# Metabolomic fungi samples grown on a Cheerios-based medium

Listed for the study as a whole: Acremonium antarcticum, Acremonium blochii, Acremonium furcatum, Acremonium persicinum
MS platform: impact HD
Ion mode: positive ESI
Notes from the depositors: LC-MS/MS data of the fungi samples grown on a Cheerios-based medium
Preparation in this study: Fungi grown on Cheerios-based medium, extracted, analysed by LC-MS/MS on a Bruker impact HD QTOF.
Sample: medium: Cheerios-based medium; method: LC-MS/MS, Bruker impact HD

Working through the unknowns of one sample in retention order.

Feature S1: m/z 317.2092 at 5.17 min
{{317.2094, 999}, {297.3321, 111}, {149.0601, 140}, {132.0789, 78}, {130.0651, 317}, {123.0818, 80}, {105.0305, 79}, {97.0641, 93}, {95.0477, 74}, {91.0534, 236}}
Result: Composition C18H30NaO3+; not identified further. This ion alone may not settle the call.

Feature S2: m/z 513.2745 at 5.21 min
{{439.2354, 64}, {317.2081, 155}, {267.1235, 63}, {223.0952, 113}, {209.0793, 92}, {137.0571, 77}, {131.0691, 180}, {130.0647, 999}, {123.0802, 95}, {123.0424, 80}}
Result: Fragments with one fitting formula: 130.0647 C9H8N+, 123.0802 C8H11O+. Commonly read as 130.0647 (indole methylene), though other structures fit.

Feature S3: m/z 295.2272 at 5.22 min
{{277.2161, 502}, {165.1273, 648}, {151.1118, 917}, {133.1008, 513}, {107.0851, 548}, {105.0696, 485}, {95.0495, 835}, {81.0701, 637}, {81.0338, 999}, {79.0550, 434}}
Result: Probably FA 18:3;O, C18H30O3, as [M+H]+.
Fragment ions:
  m/z 79.0550 C6H7+
  m/z 81.0338 C5H5O+
  m/z 81.0701 C6H9+
  m/z 95.0495 C6H7O+
  m/z 105.0696 C8H9+
  m/z 107.0851 C8H11+
  m/z 133.1008 C10H13+
  m/z 151.1118 C10H15O+
  m/z 165.1273 C11H17O+
  m/z 277.2161 C18H29O2+ (H2O lost)

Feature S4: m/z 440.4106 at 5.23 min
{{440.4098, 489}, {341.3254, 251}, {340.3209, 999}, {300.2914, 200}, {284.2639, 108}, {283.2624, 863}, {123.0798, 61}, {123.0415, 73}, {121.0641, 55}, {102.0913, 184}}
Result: Best ion formula, uncertain: C27H54NO3+. A better scan would help confirm this.
Fragment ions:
  m/z 121.0641 C8H9O+
  m/z 123.0798 C8H11O+
  m/z 283.2624 C18H35O2+
  m/z 340.3209 C21H42NO2+
  m/z 440.4098 C27H54NO3+ (precursor)

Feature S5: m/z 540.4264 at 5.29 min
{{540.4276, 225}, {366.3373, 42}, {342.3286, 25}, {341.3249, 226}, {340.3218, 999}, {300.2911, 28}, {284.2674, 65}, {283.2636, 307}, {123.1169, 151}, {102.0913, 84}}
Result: Likely formula C31H57NO6 ([M+H]+, ion C31H58NO6+). Likely class: Fatty Acyls.
Fragment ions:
  m/z 102.0913 C5H12NO+
  m/z 123.1169 C9H15+
  m/z 283.2636 C18H35O2+
  m/z 340.3218 C21H42NO2+
  m/z 366.3373 C23H44NO2+
  m/z 540.4276 C31H58NO6+ (precursor)
Ranked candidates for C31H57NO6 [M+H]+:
  CCCCCCCCCCCCCCCC(=O)OCCN1C(C)(C)CC(OC(=O)CCC(=O)O)CC1(C)C (in silico) (23%)
  other (77%)

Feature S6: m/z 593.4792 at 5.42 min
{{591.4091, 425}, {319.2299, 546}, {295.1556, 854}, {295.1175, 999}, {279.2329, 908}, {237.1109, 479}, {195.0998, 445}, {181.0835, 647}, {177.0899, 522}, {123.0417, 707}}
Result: Best ion formula, uncertain: C36H65O6+. A better scan would help confirm this.

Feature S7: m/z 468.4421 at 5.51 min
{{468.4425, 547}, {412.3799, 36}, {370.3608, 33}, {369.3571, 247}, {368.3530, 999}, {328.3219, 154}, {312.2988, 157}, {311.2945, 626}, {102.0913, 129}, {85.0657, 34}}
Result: [M+H]+ of C29H57NO3; a weak lead is CCCCCCCCCCCCCCCCCC(=O)OCCN1C(C)(C)CC(O)CC1(C)C or something close to it.
Fragment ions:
  m/z 102.0913 C5H12NO+
  m/z 311.2945 C20H39O2+
  m/z 328.3219 C20H42NO2+
  m/z 368.3530 C23H46NO2+
  m/z 468.4425 C29H58NO3+ (precursor)
Ranked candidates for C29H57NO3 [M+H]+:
  CCCCCCCCCCCCCCCCCC(=O)OCCN1C(C)(C)CC(O)CC1(C)C (63%)
  other (37%)

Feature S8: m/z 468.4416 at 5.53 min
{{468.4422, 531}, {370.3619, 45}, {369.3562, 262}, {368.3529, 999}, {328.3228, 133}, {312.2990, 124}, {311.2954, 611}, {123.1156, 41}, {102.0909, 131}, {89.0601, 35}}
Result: [M+H]+ of C29H57NO3; a weak lead is CCCCCCCCCCCCCCCCCC(=O)OCCN1C(C)(C)CC(O)CC1(C)C or something close to it.

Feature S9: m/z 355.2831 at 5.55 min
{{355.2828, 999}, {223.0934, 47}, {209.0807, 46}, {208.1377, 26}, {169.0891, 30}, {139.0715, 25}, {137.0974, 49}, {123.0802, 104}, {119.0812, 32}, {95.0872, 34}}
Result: Best ion formula, uncertain: C21H39O4+. A better scan would help confirm this.

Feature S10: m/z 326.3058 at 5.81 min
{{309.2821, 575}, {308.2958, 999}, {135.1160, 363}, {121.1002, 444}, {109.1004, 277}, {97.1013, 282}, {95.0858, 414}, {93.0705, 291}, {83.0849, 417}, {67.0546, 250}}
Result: Composition C20H40NO2+; not identified further.
Fragment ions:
  m/z 67.0546 C5H7+
  m/z 83.0849 C6H11+
  m/z 93.0705 C7H9+
  m/z 95.0858 C7H11+
  m/z 97.1013 C7H13+
  m/z 109.1004 C8H13+
  m/z 121.1002 C9H13+
  m/z 135.1160 C10H15+

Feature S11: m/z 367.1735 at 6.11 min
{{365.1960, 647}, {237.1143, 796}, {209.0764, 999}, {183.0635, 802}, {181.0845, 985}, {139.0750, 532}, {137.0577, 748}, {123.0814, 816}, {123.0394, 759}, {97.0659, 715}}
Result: Best ion formula, uncertain: C17H28NaO7+. A better scan would help confirm this.

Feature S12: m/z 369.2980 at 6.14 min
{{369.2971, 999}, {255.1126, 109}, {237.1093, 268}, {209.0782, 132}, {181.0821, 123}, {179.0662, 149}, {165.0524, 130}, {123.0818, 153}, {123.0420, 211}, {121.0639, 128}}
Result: Unassigned.

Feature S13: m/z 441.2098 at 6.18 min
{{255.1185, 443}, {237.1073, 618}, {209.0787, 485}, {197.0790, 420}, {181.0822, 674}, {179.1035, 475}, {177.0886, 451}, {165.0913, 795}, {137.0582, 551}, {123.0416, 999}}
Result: Likely formula C20H34O9 ([M+Na]+, ion C20H34NaO9+). A better scan would help confirm this.
Fragment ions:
  m/z 165.0913 C10H13O2+
  m/z 177.0886 C9H14NaO2+
  m/z 179.1035 C9H16NaO2+
  m/z 197.0790 C8H14NaO4+
  m/z 209.0787 C9H14NaO4+

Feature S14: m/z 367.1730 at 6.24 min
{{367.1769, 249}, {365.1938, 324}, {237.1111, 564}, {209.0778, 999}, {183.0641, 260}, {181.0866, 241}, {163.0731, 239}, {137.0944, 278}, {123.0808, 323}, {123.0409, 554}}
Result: Best ion formula, uncertain: C17H28NaO7+. A better scan would help confirm this.
Fragment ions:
  m/z 123.0808 C8H11O+
  m/z 137.0944 C7H14NaO+
  m/z 163.0731 C8H12NaO2+
  m/z 181.0866 C10H13O3+
  m/z 183.0641 C9H11O4+
  m/z 209.0778 C9H14NaO4+
  m/z 237.1111 C13H17O4+

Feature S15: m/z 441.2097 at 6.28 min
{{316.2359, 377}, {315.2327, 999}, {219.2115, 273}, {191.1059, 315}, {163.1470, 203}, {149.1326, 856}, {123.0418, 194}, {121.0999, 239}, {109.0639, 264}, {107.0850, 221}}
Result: Likely formula C20H34O9 ([M+Na]+, ion C20H34NaO9+). A better scan would help confirm this.
Fragment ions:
  m/z 107.0850 C8H11+
  m/z 109.0639 C7H9O+
  m/z 149.1326 C11H17+
  m/z 163.1470 C12H19+
  m/z 191.1059 C12H15O2+
